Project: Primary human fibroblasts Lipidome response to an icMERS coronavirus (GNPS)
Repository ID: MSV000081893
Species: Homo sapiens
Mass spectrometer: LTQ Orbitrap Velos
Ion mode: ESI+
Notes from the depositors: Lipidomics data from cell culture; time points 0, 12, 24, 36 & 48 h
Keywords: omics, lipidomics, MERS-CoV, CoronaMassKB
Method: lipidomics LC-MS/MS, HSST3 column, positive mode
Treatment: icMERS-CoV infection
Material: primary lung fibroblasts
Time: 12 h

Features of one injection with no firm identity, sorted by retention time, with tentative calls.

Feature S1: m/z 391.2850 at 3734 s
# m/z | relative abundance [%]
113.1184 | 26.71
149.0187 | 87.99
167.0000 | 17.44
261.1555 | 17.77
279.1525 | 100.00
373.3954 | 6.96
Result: Tentatively Dioctyl Phthalate, CCCCCCCCOC(=O)c1ccccc1C(=O)OCCCCCCCC or a related isomer (C24H38O4, [M+H]+). Some main peaks are unassigned, so the spectrum may be mixed.

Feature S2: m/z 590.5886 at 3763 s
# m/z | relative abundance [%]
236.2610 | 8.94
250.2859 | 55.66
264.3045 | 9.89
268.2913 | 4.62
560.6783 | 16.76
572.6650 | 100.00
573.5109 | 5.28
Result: Ion formula probably C39H76NO2+. A better scan would help confirm this. Some main peaks are unassigned, so the spectrum may be mixed.

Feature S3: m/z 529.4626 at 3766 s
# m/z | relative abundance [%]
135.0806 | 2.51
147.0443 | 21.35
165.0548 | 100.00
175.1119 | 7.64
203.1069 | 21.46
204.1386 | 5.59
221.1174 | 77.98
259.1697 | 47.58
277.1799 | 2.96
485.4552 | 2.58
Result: Tentatively CCCCCCCCCCCCCCCCCCOC(=O)C=Cc1cc(C(C)(C)C)c(O)c(C(C)(C)C)c1 or a related isomer (C35H60O3, [M+H]+). (p = 0.52).
Peaks:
- 147.0443 C9H7O2+
- 165.0548 C9H9O3+
- 175.1119 C12H15O+
- 203.1069 C13H15O2+
- 221.1174 C13H17O3+
- 259.1697 C17H23O2+
Candidates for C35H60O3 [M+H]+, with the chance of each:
- CCCCCCCCCCCCCCCCCCOC(=O)C=Cc1cc(C(C)(C)C)c(O)c(C(C)(C)C)c1 (0.38)
- something else (0.62)
